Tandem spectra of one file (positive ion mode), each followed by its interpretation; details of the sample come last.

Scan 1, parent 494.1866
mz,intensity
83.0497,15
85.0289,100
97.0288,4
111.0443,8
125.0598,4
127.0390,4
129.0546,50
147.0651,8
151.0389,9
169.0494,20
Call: Fragment formulas: 169.0494 C8H9O4+, 129.0546 C6H9O3+, 85.0289 C4H5O2+. [M+NH4]+ of C20H28O13; a weak lead is COc1cc(C(=O)O)ccc1OC1OC(CO)C(O)C(O)C1OC1OC(C)C(O)C(O)C1O or something close to it. Confidence 0.53. RT 148 s.

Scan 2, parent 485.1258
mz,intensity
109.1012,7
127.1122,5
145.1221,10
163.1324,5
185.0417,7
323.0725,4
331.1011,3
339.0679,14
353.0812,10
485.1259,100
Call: Best ion formula, uncertain: C19H26NaO13+. A better scan would help confirm this. Confidence 0.79. RT 149 s.

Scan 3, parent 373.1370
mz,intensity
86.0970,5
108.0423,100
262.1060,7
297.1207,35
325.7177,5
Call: Likely formula C17H22N2O6 ([M+Na]+, ion C17H22N2NaO6+). This ion alone may not settle the call. Confidence 0.87. RT 150 s.

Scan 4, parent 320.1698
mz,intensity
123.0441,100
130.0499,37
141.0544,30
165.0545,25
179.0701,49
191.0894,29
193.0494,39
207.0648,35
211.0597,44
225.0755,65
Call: Assigned ions: 225.0755 C11H13O5+, 123.0441 C7H7O2+. Best ion formula, uncertain: C14H26NO7+. Confidence 0.78. RT 151 s.

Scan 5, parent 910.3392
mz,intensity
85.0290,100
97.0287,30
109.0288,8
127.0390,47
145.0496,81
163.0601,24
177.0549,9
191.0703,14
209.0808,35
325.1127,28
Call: Likely formula C35H56O26 ([M+NH4]+, ion C35H60NO26+). Confidence 0.73. RT 154 s.

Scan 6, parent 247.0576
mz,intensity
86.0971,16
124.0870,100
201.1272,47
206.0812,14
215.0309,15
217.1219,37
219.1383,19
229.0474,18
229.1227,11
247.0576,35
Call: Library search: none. No confident formula. Precursor loses H2O to 229.0474, CH4O to 215.0309. Low-mass fragments fit 124.0870 C6H10N3+. RT 155 s.

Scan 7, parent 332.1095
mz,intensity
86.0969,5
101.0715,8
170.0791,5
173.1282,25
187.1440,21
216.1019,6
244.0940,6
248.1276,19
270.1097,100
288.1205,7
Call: Best ion formula, uncertain: C15H19NNaO6+. This ion alone may not settle the call. Confidence 0.67. RT 155 s.

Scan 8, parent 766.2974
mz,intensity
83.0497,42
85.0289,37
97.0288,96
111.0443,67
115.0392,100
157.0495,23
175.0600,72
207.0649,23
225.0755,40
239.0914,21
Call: Assigned ions: 175.0600 C7H11O5+, 115.0392 C5H7O3+, 97.0288 C5H5O2+. Likely formula C29H48O22 ([M+NH4]+, ion C29H52NO22+). Confidence 0.73. RT 156 s.

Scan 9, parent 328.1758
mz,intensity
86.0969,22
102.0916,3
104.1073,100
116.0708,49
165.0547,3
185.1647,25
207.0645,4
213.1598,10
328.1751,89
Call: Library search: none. Candidate ion formulas, none certain: C16H26NO6+ (score 0.55, explains 64%). Low-mass fragments fit 116.0708 C5H10NO2+, 104.1073 C5H14NO+, 86.0969 C5H12N+. RT 157 s.

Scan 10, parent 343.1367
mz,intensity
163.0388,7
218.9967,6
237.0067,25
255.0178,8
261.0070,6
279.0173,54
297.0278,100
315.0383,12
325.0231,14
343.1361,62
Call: Best ion formula, uncertain: C14H24NaO8+. A better scan would help confirm this. Much of the strong signal is not assigned to this ion. RT 158 s.

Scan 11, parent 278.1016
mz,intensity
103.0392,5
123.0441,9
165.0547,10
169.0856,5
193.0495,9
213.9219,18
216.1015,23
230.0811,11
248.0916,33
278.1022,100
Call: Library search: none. No confident formula. Precursor loses CH2O to 248.0916. Low-mass fragments fit 123.0441 C7H7O2+, 103.0392 C4H7O3+. RT 159 s.

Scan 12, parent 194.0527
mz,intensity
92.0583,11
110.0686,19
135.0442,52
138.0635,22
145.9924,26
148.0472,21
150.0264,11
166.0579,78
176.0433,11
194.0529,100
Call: Ion formula C10H9O4+; adduct and structure open. What was isolated is the M+1 isotope of that ion. RT 159 s.

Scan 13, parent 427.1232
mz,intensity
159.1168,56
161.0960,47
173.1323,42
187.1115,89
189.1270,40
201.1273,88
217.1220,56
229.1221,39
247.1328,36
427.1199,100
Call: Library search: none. No confident formula. Low-mass fragments fit 173.1323 C13H17+, 161.0960 C11H13O+, 159.1168 C12H15+. RT 159 s.

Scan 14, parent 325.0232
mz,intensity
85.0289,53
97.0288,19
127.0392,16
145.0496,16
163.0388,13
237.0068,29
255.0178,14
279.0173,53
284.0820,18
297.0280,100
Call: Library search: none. Candidate ion formulas, none certain: C10H13O10S+ (score 0.09, explains 66%). Precursor loses CO to 297.0280, CH2O2 to 279.0173. Low-mass fragments fit 145.0496 C6H9O4+, 127.0392 C6H7O3+, 97.0288 C5H5O2+, 85.0289 C4H5O2+. RT 160 s.

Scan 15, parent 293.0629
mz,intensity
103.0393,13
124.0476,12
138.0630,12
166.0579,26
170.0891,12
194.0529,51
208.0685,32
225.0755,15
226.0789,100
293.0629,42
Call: Ion formula C12H14NaO7+; adduct and structure open. This ion alone may not settle the call. Much of the strong signal is not assigned to this ion. RT 161 s.

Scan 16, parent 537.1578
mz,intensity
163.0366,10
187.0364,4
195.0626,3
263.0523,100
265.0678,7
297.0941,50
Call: Peaks explained: 297.0941 C12H18NaO7+, 265.0678 C11H14NaO6+, 263.0523 C11H12NaO6+, 163.0366 C7H8NaO3+. Likely formula C23H30O13 ([M+Na]+, ion C23H30NaO13+). Confidence 0.80. RT 162 s.

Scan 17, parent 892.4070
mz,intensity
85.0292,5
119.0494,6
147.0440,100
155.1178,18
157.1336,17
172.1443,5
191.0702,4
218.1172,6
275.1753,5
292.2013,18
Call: Assigned ions: 218.1172 C13H16NO2+, 172.1443 C8H18N3O+, 157.1336 C8H17N2O+, 155.1178 C8H15N2O+, 147.0440 C9H7O2+, 119.0494 C8H7O+. Best ion formula, uncertain: C43H62N3O17+. Confidence 0.68. RT 163 s.

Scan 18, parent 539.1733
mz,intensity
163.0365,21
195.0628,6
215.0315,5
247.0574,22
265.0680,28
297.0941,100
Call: Likely formula C23H32O13 ([M+Na]+, ion C23H32NaO13+). Confidence 0.81. RT 163 s.

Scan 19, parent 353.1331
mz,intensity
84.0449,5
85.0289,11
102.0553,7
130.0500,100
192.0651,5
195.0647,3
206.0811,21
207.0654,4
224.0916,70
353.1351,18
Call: Best ion formula, uncertain: C16H21N2O7+. A better scan would help confirm this. Confidence 0.73. RT 165 s.

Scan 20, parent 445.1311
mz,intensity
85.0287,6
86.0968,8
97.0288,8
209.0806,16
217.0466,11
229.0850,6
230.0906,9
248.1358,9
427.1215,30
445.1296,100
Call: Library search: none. No confident formula. Precursor loses H2O to 427.1215. Low-mass fragments fit 97.0288 C5H5O2+, 86.0968 C5H12N+, 85.0287 C4H5O2+. RT 168 s.

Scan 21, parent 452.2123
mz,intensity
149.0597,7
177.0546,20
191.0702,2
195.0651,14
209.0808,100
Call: Fragment formulas: 209.0808 C11H13O4+, 195.0651 C10H11O4+, 177.0546 C10H9O3+, 149.0597 C9H9O2+. [M+NH4]+ of C19H30O11; a weak lead is 7-O-Ethylmorroniside, CCOC1CC2C(C(=O)OC)=COC(OC3OC(CO)C(O)C(O)C3O)C2C(C)O1 or something close to it. Confidence 0.51. RT 169 s.
Possible structures for C19H30O11 [M+NH4]+ (probability): 7-O-Ethylmorroniside, CCOC1CC2C(C(=O)OC)=COC(OC3OC(CO)C(O)C(O)C3O)C2C(C)O1 36%; Secologanin dimethyl acetal, C=CC1C(OC2OC(CO)C(O)C(O)C2O)OC=C(C(=O)OC)C1CC(OC)OC 4%; CCOC1CC(C)(O)C2C(OC3OC(CO)C(O)C(O)C3O)OC=C(C(=O)OC)C12 (in silico) 4%; CCOC1(C)CC(O)C2C(C(=O)OC)=COC(OC3OC(CO)C(O)C(O)C3O)C21 (in silico) 3%; not listed 53%

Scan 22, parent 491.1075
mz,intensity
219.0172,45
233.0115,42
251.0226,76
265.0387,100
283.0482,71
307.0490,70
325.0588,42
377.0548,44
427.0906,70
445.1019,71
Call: Reads as metal adduct ion. Confidence 0.52. RT 171 s.

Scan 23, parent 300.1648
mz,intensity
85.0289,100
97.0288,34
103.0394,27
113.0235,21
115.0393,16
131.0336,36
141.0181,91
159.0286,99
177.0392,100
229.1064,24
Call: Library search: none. No confident formula. Low-mass fragments fit 115.0393 C5H7O3+, 113.0235 C5H5O3+, 103.0394 C4H7O3+, 97.0288 C5H5O2+, 85.0289 C4H5O2+. RT 172 s.

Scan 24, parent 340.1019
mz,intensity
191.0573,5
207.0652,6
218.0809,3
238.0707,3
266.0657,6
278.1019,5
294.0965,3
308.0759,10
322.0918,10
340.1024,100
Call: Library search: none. No confident formula. Precursor loses H2O to 322.0918, CH4O to 308.0759, CH2O2 to 294.0965. RT 172 s.

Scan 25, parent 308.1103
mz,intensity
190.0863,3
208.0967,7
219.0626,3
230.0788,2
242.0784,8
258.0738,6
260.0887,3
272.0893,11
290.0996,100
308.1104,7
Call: Likely calcium adduct ion: CaC7H23N3O6Na+. Confidence 0.51. RT 173 s.

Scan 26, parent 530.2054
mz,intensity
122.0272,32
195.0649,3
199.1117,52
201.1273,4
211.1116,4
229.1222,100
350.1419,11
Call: Assigned ions: 350.1419 C18H24NO4S+, 229.1222 C15H17O2+, 199.1117 C14H15O+, 122.0272 C3H8NO2S+. Likely formula C24H35NO10S ([M+H]+, ion C24H36NO10S+). Confidence 0.86. RT 175 s.

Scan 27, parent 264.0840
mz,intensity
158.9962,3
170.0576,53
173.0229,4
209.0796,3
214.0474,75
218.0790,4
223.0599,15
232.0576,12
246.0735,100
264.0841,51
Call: Main product ions: 246.0735 C11H13NNaO4+, 223.0599 C11H11O5+, 170.0576 C9H9NNaO+. Likely formula C11H15NO5 ([M+Na]+, ion C11H15NNaO5+). Confidence 0.86. RT 175 s.

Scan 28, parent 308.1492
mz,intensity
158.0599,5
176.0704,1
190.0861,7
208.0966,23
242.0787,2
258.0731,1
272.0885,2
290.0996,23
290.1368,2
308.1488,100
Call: Fragments: 208.0966 C11H14NO3+, 190.0861 C11H12NO2+, 158.0599 C10H8NO+. Best ion formula, uncertain: C16H22NO5+. Confidence 0.50. RT 176 s.
Possible structures for C16H21NO5 [M+H]+ (probability): CC=C(C)C(=O)OCC1=CCC2C(C(=O)OC)=CNC(O)C12 (in silico) 10%; not listed 90%

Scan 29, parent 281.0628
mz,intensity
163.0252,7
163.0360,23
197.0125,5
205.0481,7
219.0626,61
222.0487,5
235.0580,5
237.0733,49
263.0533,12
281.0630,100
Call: Main product ions: 263.0533 C11H12NaO6+, 237.0733 C10H14NaO5+, 219.0626 C10H12NaO4+, 163.0360 C7H8NaO3+. Likely formula C11H14O7 ([M+Na]+, ion C11H14NaO7+). Confidence 0.89. RT 176 s.

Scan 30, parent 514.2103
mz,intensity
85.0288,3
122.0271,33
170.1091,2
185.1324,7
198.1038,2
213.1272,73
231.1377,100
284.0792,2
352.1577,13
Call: Likely formula C24H35NO9S ([M+H]+, ion C24H36NO9S+). Confidence 0.86. RT 177 s.

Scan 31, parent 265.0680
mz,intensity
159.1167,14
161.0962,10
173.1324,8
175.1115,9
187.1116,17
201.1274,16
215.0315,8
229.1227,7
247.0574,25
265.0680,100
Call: Ion formula C11H14NaO6+; adduct and structure open. A better scan would help confirm this. RT 178 s.

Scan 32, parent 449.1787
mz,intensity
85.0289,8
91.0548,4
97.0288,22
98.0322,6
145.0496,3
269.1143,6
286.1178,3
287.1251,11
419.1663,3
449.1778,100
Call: Fragment formulas: 287.1251 C15H20NaO4+, 269.1143 C15H18NaO3+, 97.0288 C5H5O2+, 85.0289 C4H5O2+. Best ion formula, uncertain: C21H30NaO9+. Confidence 0.68. RT 178 s.

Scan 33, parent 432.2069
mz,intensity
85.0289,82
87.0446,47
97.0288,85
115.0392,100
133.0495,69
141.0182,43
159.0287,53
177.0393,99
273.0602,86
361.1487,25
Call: Fragments: 177.0393 C6H9O6+, 115.0392 C5H7O3+, 97.0288 C5H5O2+. Likely formula C16H30O12 ([M+NH4]+, ion C16H34NO12+). Confidence 0.74. RT 179 s.

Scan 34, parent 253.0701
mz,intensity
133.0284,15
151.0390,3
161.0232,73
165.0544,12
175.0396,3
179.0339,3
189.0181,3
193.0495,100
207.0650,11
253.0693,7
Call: Peaks explained: 193.0495 C10H9O4+, 161.0232 C9H5O3+. Likely formula C12H12O6 ([M+H]+, ion C12H13O6+). Confidence 0.84. RT 179 s.

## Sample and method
Sample origin: Stachytarpheta cayennensis
MS platform: Q Exactive
Latitude and longitude as deposited: 21.64 N, 158.06 W
Extract: methanol-water (4:1)
Material: plant
Method: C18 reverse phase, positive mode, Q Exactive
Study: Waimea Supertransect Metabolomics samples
